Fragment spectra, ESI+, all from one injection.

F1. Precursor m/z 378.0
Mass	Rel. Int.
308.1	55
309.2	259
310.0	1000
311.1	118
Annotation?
Ion formula probably C15H17Cl3N3O2+. The selected precursor is its M+2 isotope peak. Observed at 30.6 min. Energy setting: 35.

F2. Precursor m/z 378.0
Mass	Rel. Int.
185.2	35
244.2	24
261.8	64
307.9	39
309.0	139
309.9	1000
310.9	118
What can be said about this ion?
Ion formula probably C15H17Cl3N3O2+. The selected precursor is its M+2 isotope peak. Observed at 30.1 min. Energy setting: 35.

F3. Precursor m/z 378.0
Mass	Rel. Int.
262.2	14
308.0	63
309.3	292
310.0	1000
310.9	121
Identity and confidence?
Ion formula C15H17Cl3N3O2+; adduct and structure open. The selected precursor is its M+2 isotope peak. Observed at 30.3 min. Energy setting: 35.

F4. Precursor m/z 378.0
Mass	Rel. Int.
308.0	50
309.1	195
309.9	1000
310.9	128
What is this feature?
Ion formula probably C15H17Cl3N3O2+. The selected precursor is its M+2 isotope peak. Observed at 30.5 min. Energy setting: 35.

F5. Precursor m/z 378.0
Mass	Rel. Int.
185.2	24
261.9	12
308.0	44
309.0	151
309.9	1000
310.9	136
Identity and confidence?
Ion formula probably C15H17Cl3N3O2+. The selected precursor is its M+2 isotope peak. Observed at 30.0 min. Energy setting: 35.

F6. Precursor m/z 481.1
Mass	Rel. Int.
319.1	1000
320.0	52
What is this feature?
Ion formula probably C21H21O13+. This scan alone may not settle the call. Observed at 30.6 min. Energy setting: 35.

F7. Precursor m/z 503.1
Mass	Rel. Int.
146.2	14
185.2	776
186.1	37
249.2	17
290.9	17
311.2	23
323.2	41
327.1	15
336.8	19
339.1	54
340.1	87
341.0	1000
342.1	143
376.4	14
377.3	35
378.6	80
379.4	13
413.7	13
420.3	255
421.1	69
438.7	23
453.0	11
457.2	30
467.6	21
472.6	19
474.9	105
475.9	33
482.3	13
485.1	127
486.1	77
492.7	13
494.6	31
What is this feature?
Ion formula probably C21H20NaO13+. Another ion of the same compound would help confirm this. Observed at 30.5 min. Energy setting: 35.

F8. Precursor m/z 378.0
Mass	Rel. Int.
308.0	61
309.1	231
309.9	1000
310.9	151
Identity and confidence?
Ion formula C15H17Cl3N3O2+; adduct and structure open. The selected precursor is its M+2 isotope peak. Observed at 30.4 min. Energy setting: 35.

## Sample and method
Species named by the depositors: Lotus japonicus
MS platform: LTQ-FT (Thermo Fisher Scientific)
This injection: tissue: flower; organism: Lotus japonicus; ecotype: B-129
Title: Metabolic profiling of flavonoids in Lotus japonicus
